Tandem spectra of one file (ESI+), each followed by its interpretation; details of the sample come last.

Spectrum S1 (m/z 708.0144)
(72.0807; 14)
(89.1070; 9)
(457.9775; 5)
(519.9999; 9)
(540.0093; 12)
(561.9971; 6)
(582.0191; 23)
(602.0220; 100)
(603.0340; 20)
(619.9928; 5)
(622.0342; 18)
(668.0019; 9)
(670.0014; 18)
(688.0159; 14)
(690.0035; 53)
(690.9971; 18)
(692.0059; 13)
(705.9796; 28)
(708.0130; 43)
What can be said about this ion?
Neutral losses: H2O to 690.0035. Fragments with one fitting formula: 89.1070 C4H13N2+, 72.0807 C4H10N+. tR 0.2 min.

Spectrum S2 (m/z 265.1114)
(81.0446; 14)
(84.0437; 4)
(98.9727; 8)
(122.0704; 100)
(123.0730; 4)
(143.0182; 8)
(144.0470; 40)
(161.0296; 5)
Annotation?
Ion formula probably C12H17N4OS+. tR 0.2 min.
Annotated peaks: 144.0470: C6H10NOS+; 122.0704: C6H8N3+; 84.0437: C4H6NO+; 81.0446: C4H5N2+

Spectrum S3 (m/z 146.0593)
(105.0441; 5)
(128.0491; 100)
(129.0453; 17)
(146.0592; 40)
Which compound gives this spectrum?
Ion formula probably C9H8NO+. A better scan would help confirm this. tR 3.4 min.
Annotated peaks: 146.0592: C9H8NO+ (precursor); 128.0491: C9H6N+

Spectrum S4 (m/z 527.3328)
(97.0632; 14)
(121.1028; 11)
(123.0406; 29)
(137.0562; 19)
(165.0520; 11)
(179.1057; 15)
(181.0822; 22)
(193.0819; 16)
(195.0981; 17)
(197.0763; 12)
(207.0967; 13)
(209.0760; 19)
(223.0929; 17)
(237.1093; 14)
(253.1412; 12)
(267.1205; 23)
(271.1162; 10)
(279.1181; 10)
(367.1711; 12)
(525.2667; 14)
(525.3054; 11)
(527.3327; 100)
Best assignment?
Ion formula probably C30H48NaO6+. Another ion of the same compound would help confirm this. tR 5.6 min.
Annotated peaks: 527.3327: C30H48NaO6+ (precursor); 279.1181: C13H20NaO5+; 271.1162: C13H19O6+; 223.0929: C10H16NaO4+; 193.0819: C9H14NaO3+; 179.1057: C11H15O2+; 165.0520: C7H10NaO3+

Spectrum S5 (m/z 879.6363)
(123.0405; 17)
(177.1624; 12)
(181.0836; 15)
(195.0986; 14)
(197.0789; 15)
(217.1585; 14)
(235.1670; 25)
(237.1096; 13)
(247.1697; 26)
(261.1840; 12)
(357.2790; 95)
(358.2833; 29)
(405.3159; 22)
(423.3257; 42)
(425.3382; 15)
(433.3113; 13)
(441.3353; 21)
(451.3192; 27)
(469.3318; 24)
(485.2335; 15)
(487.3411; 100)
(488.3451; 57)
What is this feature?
Unassigned. tR 6.6 min.

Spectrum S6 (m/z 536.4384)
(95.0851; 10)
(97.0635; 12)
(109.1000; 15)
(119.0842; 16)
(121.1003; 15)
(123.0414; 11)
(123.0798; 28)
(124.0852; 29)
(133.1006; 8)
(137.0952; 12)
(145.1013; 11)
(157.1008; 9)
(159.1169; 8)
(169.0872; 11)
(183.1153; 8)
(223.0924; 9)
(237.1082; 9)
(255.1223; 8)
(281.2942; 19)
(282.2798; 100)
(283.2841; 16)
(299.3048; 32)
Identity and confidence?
Fragments with one fitting formula: 159.1169 C12H15+, 157.1008 C12H13+, 145.1013 C11H13+, 133.1006 C10H13+, 119.0842 C9H11+, 109.1000 C8H13+, 95.0851 C7H11+. tR 11.7 min.

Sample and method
Source given for the study: Homo sapiens
Instrument: maXis
Method: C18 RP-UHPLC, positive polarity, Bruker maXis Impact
Extract: ethanol
Title: CIAO C18-LC-MS/MS Positive Polarity
